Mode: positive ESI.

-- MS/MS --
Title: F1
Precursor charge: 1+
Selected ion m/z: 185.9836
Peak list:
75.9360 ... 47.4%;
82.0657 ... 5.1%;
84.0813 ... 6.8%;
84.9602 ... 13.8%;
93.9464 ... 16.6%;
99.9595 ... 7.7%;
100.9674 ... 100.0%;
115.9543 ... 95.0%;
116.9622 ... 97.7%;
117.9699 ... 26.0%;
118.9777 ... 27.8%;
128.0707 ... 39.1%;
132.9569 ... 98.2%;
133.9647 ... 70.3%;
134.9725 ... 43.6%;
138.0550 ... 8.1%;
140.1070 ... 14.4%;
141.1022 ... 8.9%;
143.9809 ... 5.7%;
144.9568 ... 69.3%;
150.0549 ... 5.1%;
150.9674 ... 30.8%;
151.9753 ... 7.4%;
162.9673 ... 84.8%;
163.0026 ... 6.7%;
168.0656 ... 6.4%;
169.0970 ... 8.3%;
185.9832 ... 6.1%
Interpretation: Likely inorganic or metal-containing ion. It comes off at 0.3 min.

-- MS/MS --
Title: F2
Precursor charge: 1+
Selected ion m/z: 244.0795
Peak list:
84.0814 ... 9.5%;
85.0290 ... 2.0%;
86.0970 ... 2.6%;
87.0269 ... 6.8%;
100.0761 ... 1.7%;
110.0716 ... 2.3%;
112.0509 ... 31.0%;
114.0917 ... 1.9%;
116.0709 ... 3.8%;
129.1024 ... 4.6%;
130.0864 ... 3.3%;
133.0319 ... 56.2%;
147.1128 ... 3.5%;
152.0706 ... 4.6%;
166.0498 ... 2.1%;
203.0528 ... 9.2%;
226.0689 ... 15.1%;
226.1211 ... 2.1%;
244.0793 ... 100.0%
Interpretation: The ion is C8H15NNaO6+. A better scan would help confirm this. It comes off at 0.3 min.

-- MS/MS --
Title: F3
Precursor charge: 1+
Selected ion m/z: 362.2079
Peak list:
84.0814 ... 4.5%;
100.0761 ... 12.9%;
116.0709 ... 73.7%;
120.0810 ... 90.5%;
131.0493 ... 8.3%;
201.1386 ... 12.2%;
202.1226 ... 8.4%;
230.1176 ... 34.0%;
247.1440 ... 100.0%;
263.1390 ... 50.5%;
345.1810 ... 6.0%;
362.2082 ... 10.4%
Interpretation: Tentatively Val-Phe-Pro, CC(C)C(N)C(=O)NC(Cc1ccccc1)C(=O)N1CCCC1C(=O)O or a related isomer (C19H27N3O4, [M+H]+). Likely class: Carboxylic acids and derivatives. It comes off at 0.3 min.
Fragment ions: 84.0814: C5H10N+; 100.0761: C5H10NO+; 116.0709: C5H10NO2+; 120.0810: C8H10N+; 131.0493: C9H7O+; 201.1386: C13H17N2+; 202.1226: C13H16NO+; 230.1176: C14H16NO2+; 247.1440: C14H19N2O2+; 263.1390: C14H19N2O3+ (loss of C5H9NO); 345.1810: C19H25N2O4+ (loss of NH3); 362.2082: precursor

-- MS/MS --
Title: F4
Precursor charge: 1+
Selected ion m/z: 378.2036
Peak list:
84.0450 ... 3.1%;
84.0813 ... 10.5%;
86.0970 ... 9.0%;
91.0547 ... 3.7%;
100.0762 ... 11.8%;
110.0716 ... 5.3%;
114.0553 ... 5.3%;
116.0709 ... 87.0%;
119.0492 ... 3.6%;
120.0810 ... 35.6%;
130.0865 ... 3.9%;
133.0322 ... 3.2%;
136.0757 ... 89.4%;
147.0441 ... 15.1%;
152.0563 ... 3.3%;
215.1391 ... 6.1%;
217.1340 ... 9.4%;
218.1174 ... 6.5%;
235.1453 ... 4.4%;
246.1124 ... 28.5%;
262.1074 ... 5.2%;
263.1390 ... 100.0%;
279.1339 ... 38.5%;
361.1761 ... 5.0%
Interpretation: Tentatively Val-Tyr-Pro, CC(C)C(N)C(=O)NC(Cc1ccc(O)cc1)C(=O)N1CCCC1C(=O)O or a related isomer (C19H27N3O5, [M+H]+). It comes off at 0.3 min.
Fragment ions: 84.0813: C5H10N+; 86.0970: C5H12N+; 100.0762: C5H10NO+; 110.0716: C5H8N3+; 114.0553: C5H8NO2+; 116.0709: C5H10NO2+; 120.0810: C8H10N+; 136.0757: C8H10NO+; 147.0441: C9H7O2+; 215.1391: C10H19N2O3+; 217.1340: C13H17N2O+; 218.1174: C13H16NO2+; 235.1453: C13H19N2O2+; 246.1124: C14H16NO3+; 262.1074: C14H16NO4+; 263.1390: C14H19N2O3+; 279.1339: C14H19N2O4+ (loss of C5H9NO); 361.1761: C19H25N2O5+ (loss of NH3)
Possible structures for C19H27N3O5 [M+H]+ (probability): Val-Tyr-Pro, CC(C)C(N)C(=O)NC(Cc1ccc(O)cc1)C(=O)N1CCCC1C(=O)O: 0.13; NCCCCC(=O)NC(Cc1ccc(O)cc1)C(=O)N1CCCC1C(=O)O (in silico): 0.11; Tyr-Val-Pro, CC(C)C(NC(=O)C(N)Cc1ccc(O)cc1)C(=O)N1CCCC1C(=O)O: 0.07; something else: 0.69

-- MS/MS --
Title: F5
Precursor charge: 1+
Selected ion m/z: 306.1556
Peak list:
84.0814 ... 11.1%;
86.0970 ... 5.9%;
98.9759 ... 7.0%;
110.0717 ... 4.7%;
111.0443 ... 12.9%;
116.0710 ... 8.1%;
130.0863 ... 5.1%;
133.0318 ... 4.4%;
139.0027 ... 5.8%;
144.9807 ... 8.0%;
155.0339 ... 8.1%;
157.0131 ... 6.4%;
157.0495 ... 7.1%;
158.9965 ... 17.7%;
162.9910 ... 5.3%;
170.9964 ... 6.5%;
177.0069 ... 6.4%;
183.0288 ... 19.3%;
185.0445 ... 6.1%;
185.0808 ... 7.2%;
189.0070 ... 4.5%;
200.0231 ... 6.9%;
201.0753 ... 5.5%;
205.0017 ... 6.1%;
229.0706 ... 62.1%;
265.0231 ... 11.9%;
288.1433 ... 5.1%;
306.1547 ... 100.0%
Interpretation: Small ions: 130.0863 C6H12NO2+, 116.0710 C5H10NO2+, 111.0443 C6H7O2+, 110.0717 C5H8N3+, 86.0970 C5H12N+, 84.0814 C5H10N+. Often a marker: 84.0814 (lysine or pipecolate immonium); isomers are possible. It comes off at 0.3 min.

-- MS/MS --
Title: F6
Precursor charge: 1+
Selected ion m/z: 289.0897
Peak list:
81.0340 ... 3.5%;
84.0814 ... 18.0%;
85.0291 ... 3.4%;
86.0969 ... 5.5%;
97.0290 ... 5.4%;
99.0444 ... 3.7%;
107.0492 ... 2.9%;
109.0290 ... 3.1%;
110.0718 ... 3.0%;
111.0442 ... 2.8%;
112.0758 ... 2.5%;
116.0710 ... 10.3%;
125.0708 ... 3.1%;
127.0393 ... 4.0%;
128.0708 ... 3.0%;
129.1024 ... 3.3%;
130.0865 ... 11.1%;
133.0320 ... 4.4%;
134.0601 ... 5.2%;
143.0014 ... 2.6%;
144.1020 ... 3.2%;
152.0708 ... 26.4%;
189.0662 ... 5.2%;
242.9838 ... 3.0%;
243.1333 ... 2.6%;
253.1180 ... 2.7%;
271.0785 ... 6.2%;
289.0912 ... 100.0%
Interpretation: Mass differences fit H2O to 271.0785. Small ions: 152.0708 C8H10NO2+, 130.0865 C6H12NO2+, 128.0708 C6H10NO2+, 127.0393 C6H7O3+, 125.0708 C6H9N2O+, 116.0710 C5H10NO2+, 112.0758 C6H10NO+, 111.0442 C6H7O2+, 109.0290 C6H5O2+, 107.0492 C7H7O+, 99.0444 C5H7O2+, 97.0290 C5H5O2+, 86.0969 C5H12N+, 85.0291 C4H5O2+, 84.0814 C5H10N+, 81.0340 C5H5O+. Often a marker: 86.0969 (leucine or isoleucine immonium), 84.0814 (lysine or pipecolate immonium); isomers are possible. It comes off at 0.4 min.

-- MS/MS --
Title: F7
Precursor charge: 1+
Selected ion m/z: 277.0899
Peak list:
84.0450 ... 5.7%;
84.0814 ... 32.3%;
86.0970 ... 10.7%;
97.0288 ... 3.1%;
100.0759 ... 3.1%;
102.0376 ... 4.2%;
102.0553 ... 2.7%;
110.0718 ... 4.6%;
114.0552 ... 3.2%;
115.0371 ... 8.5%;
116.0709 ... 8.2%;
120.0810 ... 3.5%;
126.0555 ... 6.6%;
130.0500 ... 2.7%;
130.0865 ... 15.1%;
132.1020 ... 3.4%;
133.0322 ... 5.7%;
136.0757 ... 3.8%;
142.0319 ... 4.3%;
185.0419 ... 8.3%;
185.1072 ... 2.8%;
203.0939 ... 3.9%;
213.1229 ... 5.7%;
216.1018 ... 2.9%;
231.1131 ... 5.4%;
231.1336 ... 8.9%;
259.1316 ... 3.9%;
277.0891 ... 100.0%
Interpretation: Mass differences fit C6H10O5 to 115.0371. Small ions: 130.0865 C6H12NO2+, 130.0500 C5H8NO3+, 126.0555 C6H8NO2+, 116.0709 C5H10NO2+, 114.0552 C5H8NO2+, 102.0553 C4H8NO2+, 100.0759 C5H10NO+, 97.0288 C5H5O2+, 86.0970 C5H12N+, 84.0814 C5H10N+, 84.0450 C4H6NO+. Often a marker: 86.0970 (leucine or isoleucine immonium), 84.0814 (lysine or pipecolate immonium), 84.0450 (glutamate or glutamine fragment); isomers are possible. It comes off at 0.4 min.

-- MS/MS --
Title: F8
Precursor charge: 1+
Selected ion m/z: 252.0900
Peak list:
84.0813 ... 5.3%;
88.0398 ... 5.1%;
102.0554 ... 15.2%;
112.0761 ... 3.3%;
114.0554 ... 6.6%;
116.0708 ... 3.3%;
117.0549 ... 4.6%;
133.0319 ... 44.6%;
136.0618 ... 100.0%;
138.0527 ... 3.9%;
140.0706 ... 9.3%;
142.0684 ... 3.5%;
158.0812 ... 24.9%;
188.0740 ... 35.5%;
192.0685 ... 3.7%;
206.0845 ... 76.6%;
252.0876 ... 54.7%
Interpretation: Mass differences fit CH2O2 to 206.0845, CH2O2 + H2O to 188.0740. Small ions: 158.0812 C7H12NO3+, 136.0618 C5H6N5+, 114.0554 C5H8NO2+, 102.0554 C4H8NO2+, 88.0398 C3H6NO2+, 84.0813 C5H10N+. Often a marker: 136.0618 (protonated adenine); isomers are possible. It comes off at 0.4 min.

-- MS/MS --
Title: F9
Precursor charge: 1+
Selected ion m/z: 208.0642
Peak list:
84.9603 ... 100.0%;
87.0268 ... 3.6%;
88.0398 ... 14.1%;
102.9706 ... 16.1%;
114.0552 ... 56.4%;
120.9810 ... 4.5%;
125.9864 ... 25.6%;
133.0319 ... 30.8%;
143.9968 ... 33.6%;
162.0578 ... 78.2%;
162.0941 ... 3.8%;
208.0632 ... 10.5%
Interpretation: The ion is C7H14NO4S+. It comes off at 0.4 min.
Fragment ions: 88.0398: C3H6NO2+; 114.0552: C5H8NO2+ (loss of C2H6O2S); 125.9864: CH4NO4S+ (loss of C6H10); 133.0319: C5H9O2S+ (loss of C2H5NO2); 162.0578: C6H12NO2S+ (loss of CH2O2); 208.0632: precursor

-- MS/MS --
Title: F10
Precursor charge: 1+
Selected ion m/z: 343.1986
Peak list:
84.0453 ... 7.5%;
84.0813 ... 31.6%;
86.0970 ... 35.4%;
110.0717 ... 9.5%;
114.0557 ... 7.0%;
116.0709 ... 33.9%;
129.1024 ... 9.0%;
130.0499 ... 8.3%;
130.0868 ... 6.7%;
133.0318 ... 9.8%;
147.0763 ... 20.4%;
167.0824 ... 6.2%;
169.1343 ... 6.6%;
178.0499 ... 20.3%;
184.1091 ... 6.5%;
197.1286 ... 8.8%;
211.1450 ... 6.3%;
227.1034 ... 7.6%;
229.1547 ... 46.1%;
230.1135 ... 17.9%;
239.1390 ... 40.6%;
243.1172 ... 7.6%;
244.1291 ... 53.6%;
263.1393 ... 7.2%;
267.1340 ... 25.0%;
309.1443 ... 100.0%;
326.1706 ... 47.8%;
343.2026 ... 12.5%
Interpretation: Tentative composition C15H27N4O5+. It comes off at 0.4 min.
Fragment ions: 84.0453: C4H6NO+; 84.0813: C5H10N+; 86.0970: C5H12N+; 110.0717: C5H8N3+; 114.0557: C5H8NO2+; 116.0709: C5H10NO2+; 129.1024: C6H13N2O+; 130.0499: C5H8NO3+; 130.0868: C6H12NO2+; 147.0763: C5H11N2O3+; 167.0824: C8H11N2O2+; 169.1343: C9H17N2O+; 178.0499: C9H8NO3+; 184.1091: C8H14N3O2+; 197.1286: C10H17N2O2+; 211.1450: C11H19N2O2+; 227.1034: C10H15N2O4+; 229.1547: C11H21N2O3+; 230.1135: C9H16N3O4+; 239.1390: C12H19N2O3+; 244.1291: C10H18N3O4+ (loss of C5H9NO); 263.1393: C14H19N2O3+ (loss of CH8N2O2); 267.1340: C13H19N2O4+ (loss of C2H8N2O); 326.1706: C15H24N3O5+ (loss of NH3)

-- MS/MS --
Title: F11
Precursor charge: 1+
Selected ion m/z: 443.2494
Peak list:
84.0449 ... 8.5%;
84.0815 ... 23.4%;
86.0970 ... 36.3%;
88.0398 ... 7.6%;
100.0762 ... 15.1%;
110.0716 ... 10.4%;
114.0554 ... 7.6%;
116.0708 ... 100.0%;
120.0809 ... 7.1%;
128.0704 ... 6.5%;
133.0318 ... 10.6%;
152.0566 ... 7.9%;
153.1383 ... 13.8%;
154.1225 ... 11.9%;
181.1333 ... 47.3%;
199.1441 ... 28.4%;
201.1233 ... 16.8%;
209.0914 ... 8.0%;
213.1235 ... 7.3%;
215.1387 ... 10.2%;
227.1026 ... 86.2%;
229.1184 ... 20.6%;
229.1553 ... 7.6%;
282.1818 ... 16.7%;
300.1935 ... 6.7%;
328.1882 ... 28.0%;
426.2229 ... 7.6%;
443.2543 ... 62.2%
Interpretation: Candidate ion formulas, none certain: C20H35N4O7+ (score 0.81, explains 90%). If right, neutral C20H34N4O7, [M+H]+. Under C20H35N4O7+: fragment formulas: 426.2229 C20H32N3O7+, 282.1818 C14H24N3O3+, 229.1553 C11H21N2O3+, 229.1184 C10H17N2O4+, 227.1026 C10H15N2O4+, 215.1387 C10H19N2O3+, 213.1235 C10H17N2O3+, 209.0914 C10H13N2O3+, 201.1233 C9H17N2O3+, 199.1441 C10H19N2O2+, 181.1333 C10H17N2O+, 154.1225 C9H16NO+, 153.1383 C9H17N2+, 128.0704 C6H10NO2+, 120.0809 C8H10N+, 116.0708 C5H10NO2+, 114.0554 C5H8NO2+, 110.0716 C5H8N3+, 100.0762 C5H10NO+, 88.0398 C3H6NO2+, 86.0970 C5H12N+, 84.0815 C5H10N+, 84.0449 C4H6NO+. It comes off at 0.4 min.

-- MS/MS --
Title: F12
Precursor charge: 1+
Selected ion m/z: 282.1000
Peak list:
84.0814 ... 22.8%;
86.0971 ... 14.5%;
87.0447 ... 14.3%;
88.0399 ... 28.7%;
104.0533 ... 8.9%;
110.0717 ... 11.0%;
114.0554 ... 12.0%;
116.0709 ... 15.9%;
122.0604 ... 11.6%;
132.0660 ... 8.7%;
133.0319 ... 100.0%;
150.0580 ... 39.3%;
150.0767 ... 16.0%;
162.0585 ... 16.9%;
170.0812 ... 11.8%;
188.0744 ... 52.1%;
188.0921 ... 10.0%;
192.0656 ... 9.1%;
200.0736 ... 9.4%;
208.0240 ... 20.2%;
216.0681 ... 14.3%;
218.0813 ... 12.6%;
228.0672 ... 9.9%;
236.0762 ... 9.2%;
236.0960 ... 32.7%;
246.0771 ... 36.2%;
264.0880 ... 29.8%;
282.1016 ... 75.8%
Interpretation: Ion C10H20NO6S+, likely [M+H]+ of C10H19NO6S; structure open. It comes off at 0.4 min.
Fragment ions: 84.0814: C5H10N+; 86.0971: C5H12N+; 87.0447: C4H7O2+; 88.0399: C3H6NO2+; 104.0533: C4H10NS+; 114.0554: C5H8NO2+; 116.0709: C5H10NO2+; 122.0604: C7H8NO+; 132.0660: C5H10NO3+; 133.0319: C5H9O2S+; 150.0580: C5H12NO2S+; 150.0767: C5H12NO4+; 162.0585: C6H12NO2S+; 170.0812: C8H12NO3+; 188.0744: C8H14NO2S+ (loss of C2H6O4); 188.0921: C8H14NO4+ (loss of C2H6O2S); 192.0656: C10H10NO3+ (loss of H10O3S); 200.0736: C9H14NO2S+ (loss of CH6O4); 216.0681: C9H14NO3S+ (loss of CH6O3); 236.0960: C9H18NO4S+ (loss of CH2O2); 282.1016: precursor

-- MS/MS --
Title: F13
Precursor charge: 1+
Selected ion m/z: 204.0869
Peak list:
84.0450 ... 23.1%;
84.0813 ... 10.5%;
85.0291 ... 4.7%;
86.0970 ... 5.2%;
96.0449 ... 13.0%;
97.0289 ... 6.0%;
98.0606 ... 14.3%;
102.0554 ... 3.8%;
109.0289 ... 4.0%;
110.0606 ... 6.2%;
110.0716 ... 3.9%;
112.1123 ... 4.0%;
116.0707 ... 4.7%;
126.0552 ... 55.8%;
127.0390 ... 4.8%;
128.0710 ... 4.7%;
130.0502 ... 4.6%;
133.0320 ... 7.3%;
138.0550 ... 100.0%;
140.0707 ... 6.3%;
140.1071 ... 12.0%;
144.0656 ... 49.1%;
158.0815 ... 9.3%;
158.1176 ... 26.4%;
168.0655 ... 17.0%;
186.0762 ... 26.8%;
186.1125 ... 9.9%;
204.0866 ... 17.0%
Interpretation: Likely N-acetylglucosamine, CC(=O)NC1C(O)OC(CO)C(O)C1O or a close isomer (C8H15NO6, [M+H-H2O]+). Likely class: Organooxygen compounds. It comes off at 0.4 min.
Fragment ions: 84.0450: C4H6NO+; 84.0813: C5H10N+; 85.0291: C4H5O2+; 86.0970: C5H12N+; 96.0449: C5H6NO+; 97.0289: C5H5O2+; 98.0606: C5H8NO+; 109.0289: C6H5O2+ (loss of C2H9NO3); 110.0606: C6H8NO+ (loss of C2H6O4); 116.0707: C5H10NO2+ (loss of C3H4O3); 126.0552: C6H8NO2+ (loss of C2H6O3); 127.0390: C6H7O3+ (loss of C2H7NO2); 128.0710: C6H10NO2+ (loss of C2H4O3); 130.0502: C5H8NO3+ (loss of C3H6O2); 138.0550: C7H8NO2+ (loss of CH6O3); 140.0707: C7H10NO2+ (loss of CH2O2 + H2O); 144.0656: C6H10NO3+ (loss of C2H4O2); 158.0815: C7H12NO3+ (loss of CH2O2); 168.0655: C8H10NO3+ (loss of 2 H2O); 186.0762: C8H12NO4+ (loss of H2O); 204.0866: precursor
Possible structures for C8H15NO6 [M+H-H2O]+ (probability): N-acetylglucosamine, CC(=O)NC1C(O)OC(CO)C(O)C1O: 0.42; N-Acetyl-D-Mannosamine, CC(=O)NC(C=O)C(O)C(O)C(O)CO: 0.05; CC(=O)NC1C(O)C(O)OC(CO)C1O: 0.04; something else: 0.49

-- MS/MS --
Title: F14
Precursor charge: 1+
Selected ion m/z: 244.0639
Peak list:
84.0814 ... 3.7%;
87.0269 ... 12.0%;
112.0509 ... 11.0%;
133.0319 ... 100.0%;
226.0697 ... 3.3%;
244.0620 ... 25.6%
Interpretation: Candidate ion formulas, none certain: C10H14NO4S+ (score 0.74, explains 68%). If right, neutral C10H13NO4S, [M+H]+. Under C10H14NO4S+: peaks explained: 133.0319 C5H9O2S+, 87.0269 C4H7S+. It comes off at 0.4 min.

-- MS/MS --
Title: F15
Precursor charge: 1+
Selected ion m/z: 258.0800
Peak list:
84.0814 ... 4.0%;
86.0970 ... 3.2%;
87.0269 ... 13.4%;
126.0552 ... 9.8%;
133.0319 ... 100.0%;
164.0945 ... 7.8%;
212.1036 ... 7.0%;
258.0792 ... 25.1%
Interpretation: Candidate ion formulas, none certain: C11H16NO4S+ (score 0.23, explains 66%). Small ions: 126.0552 C6H8NO2+. It comes off at 0.4 min.

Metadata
Species: Mus musculus
Mass spectrometer: Q Exactive
Material: feces
Extract: methanol-water (4:1)
Health: healthy
Treatment: iron-supplemented diet (0.6% Fe)
Time: day 96
Diet phase: returned to normal diet
Method: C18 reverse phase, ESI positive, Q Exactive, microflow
Project: 09182020 Mouse diet study microflow
